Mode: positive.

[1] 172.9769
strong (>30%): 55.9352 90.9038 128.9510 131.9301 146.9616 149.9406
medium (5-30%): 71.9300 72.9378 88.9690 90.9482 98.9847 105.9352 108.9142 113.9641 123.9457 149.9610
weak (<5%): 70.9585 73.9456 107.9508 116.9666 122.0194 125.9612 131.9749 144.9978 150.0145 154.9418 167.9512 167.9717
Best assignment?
Likely inorganic or metal-containing ion. RT = 0.5 min

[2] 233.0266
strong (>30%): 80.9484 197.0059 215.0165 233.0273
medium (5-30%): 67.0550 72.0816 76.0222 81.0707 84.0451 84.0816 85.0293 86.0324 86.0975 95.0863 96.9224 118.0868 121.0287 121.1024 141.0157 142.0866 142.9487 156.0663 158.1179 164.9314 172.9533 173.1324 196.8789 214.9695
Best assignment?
Likely formula C6H10O8 ([M+Na]+, ion C6H10NaO8+). RT = 0.4 min

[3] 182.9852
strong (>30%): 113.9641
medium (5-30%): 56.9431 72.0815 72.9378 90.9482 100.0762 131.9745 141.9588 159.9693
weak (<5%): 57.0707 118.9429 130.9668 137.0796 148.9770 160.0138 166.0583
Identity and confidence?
Likely inorganic or metal-containing ion. RT = 0.5 min

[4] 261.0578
strong (>30%): 81.0342 [C5H5O+ loss of C3H9NaO7] 98.9847 109.0289 [C6H5O2+ loss of C2H9NaO6] 261.0591 [C8H14NaO8+ precursor]
medium (5-30%): 69.0343 [C4H5O+ loss of C4H9NaO7] 69.9171 84.0815 85.0290 [C4H5O2+ loss of C4H9NaO6] 86.0971 127.0392 [C6H7O3+ loss of C2H7NaO5] 163.0605 [C6H11O5+ loss of C2H3NaO3] 215.1401 229.0323 [C7H10NaO7+ loss of CH4O] 243.0276
weak (<5%): 53.0394 71.0501 84.0452 99.0447 145.0502 223.8938 225.0167 243.0479
Which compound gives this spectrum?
Likely formula C8H14O8 ([M+Na]+, ion C8H14NaO8+). This scan alone may not settle the call. RT = 0.5 min.
Candidates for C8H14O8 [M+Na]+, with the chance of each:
- mucic acid dimethyl ester, COC(=O)C(O)C(O)C(O)C(O)C(=O)OC, p=15%
- something else, p=85%

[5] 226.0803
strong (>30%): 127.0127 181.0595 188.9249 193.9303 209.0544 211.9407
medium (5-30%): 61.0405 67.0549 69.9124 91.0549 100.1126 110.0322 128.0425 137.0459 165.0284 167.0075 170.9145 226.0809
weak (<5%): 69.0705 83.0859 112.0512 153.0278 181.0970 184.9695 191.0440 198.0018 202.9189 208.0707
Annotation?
Losses from the precursor: NH3 to 209.0544, CH3NO to 181.0595. Formula: undetermined. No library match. RT = 0.4 min

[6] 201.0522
strong (>30%): 98.9847 [H4O4P+ loss of C5H10O2] 127.0158 [C2H8O4P+ loss of C3H6O2]
medium (5-30%): 131.9745 155.9749 172.9526 177.9568
weak (<5%): 57.0343 70.0659 81.0707 95.0862 102.9490 115.9798 117.0703 132.9591 149.9852 159.9695 177.9799
Identity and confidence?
Tentative composition C5H14O6P+. RT = 0.5 min.
Candidates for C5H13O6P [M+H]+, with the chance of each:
- 1,3-dihydroxypropan-2-yl ethyl hydrogen phosphate, CCOP(=O)(O)OC(CO)CO, p=30%
- 2,3-dihydroxypropyl ethyl hydrogen phosphate, CCOP(=O)(O)OCC(O)CO, p=27%
- something else, p=43%

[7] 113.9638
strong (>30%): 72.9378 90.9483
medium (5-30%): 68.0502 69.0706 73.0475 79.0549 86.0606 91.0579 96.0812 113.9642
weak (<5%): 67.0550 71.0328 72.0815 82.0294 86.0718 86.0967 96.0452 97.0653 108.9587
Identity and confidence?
Likely iron adduct ion: FeC2H4NO+. RT = 0.5 min

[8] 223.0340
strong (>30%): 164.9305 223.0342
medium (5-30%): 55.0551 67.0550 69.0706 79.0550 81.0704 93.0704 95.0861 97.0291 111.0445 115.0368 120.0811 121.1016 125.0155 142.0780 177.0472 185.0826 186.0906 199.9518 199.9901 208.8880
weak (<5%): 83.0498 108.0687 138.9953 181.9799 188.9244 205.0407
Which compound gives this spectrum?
By mass alone: 97.0291 C5H5O2+. Formula: undetermined. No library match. RT = 0.4 min

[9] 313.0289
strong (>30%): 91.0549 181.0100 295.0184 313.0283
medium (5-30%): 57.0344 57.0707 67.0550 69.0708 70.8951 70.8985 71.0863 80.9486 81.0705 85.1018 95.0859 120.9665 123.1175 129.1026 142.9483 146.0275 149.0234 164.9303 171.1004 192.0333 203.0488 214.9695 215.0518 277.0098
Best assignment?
Losses from the precursor: 2 H2O to 277.0098. By mass alone: 95.0859 C7H11+, 91.0549 C7H7+, 85.1018 C6H13+, 81.0705 C6H9+, 71.0863 C5H11+, 69.0708 C5H9+, 67.0550 C5H7+, 57.0707 C4H9+, 57.0344 C3H5O+. Possible markers: 91.0549 (benzyl or tropylium). Formula: undetermined. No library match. RT = 0.4 min

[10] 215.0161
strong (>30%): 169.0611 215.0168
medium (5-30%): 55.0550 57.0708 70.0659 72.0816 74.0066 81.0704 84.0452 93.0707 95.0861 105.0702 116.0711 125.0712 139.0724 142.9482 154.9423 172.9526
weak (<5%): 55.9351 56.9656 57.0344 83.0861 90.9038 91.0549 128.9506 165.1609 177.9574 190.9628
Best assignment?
By mass alone: 57.0344 C3H5O+. Formula: undetermined. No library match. RT = 0.5 min

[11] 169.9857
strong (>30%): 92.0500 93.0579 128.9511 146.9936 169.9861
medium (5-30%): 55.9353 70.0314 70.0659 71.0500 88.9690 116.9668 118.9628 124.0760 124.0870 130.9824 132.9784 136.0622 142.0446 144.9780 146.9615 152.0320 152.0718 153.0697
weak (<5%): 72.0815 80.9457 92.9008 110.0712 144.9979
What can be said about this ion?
Formula: undetermined. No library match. RT = 0.4 min

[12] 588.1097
strong (>30%): 136.0621 [C5H6N5+]
medium (5-30%): 97.0289 [C5H5O2+] 348.0706 428.0375
weak (<5%): 232.0829 524.0566
Annotation?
Likely CCOC1OC(COP(=O)(O)OP(=O)(O)OCC2OC(n3cnc4c(N)ncnc43)C(O)C2O)C(O)C1O or a close isomer (C17H27N5O14P2, [M+H]+). Likely class: Purine nucleotides. RT = 0.4 min.
Candidates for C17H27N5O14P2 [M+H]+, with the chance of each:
- CCOC1OC(COP(=O)(O)OP(=O)(O)OCC2OC(n3cnc4c(N)ncnc43)C(O)C2O)C(O)C1O, p=70%
- something else, p=30%

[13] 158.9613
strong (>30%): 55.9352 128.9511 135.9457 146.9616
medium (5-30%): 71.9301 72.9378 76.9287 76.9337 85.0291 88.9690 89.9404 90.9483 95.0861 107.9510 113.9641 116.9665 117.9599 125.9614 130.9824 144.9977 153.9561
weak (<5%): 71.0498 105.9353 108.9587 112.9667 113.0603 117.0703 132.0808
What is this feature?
Likely inorganic or metal-containing ion. RT = 0.5 min

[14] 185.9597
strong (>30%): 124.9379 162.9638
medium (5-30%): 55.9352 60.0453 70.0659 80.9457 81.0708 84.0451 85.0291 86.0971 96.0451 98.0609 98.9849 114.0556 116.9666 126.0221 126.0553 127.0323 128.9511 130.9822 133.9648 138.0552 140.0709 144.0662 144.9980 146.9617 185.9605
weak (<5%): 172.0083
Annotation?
Formula: undetermined. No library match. RT = 0.4 min

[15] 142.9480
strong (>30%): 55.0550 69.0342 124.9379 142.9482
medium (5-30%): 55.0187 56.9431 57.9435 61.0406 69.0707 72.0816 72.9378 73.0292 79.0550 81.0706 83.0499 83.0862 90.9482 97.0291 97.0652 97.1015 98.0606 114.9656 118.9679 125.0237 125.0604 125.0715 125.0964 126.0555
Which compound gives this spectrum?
Losses from the precursor: H2O to 124.9379. Formula: undetermined. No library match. RT = 0.4 min

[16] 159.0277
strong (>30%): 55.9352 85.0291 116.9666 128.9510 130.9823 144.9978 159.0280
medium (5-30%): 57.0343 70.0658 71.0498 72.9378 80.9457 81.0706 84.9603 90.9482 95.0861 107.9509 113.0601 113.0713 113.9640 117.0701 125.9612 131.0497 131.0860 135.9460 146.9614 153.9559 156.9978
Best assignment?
Likely inorganic or metal-containing ion. This scan alone may not settle the call. RT = 0.5 min

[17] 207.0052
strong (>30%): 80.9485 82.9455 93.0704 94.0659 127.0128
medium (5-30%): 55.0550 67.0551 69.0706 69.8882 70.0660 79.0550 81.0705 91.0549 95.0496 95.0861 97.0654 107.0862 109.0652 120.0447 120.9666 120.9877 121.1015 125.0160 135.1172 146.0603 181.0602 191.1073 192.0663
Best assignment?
By mass alone: 95.0496 C6H7O+, 67.0551 C5H7+, 55.0550 C4H7+. Formula: undetermined. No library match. RT = 0.4 min

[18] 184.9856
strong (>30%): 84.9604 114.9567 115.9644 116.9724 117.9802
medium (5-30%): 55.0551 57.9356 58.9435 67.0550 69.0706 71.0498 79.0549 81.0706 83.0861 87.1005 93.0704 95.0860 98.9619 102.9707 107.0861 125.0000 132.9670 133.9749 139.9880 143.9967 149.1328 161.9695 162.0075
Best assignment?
Likely inorganic or metal-containing ion. RT = 0.5 min

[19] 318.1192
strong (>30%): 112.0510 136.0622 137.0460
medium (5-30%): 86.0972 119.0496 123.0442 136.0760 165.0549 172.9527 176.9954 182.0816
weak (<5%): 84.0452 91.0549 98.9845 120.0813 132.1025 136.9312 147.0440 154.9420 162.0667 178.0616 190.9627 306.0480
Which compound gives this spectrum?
By mass alone: 136.0622 C5H6N5+, 112.0510 C4H6N3O+, 86.0972 C5H12N+. Possible markers: 136.0622 (protonated adenine). Candidate ion formulas, none certain: C14H16N5O4+ (score 0.38, explains 81%). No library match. RT = 0.4 min

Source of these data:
Source: Mus musculus
Instrument: Q Exactive Plus
Preparation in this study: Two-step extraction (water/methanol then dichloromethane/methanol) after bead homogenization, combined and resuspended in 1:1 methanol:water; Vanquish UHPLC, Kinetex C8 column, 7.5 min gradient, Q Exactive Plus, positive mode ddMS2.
Sample metadata: material: lung tissue; latitude and longitude as deposited: 35.19 N, 97.44 W; extract: methanol-water then dichloromethane-methanol; health: healthy; treatment: uninfected control; method: C8 reverse phase, positive polarity, ddMS2, Q Exactive Plus
Data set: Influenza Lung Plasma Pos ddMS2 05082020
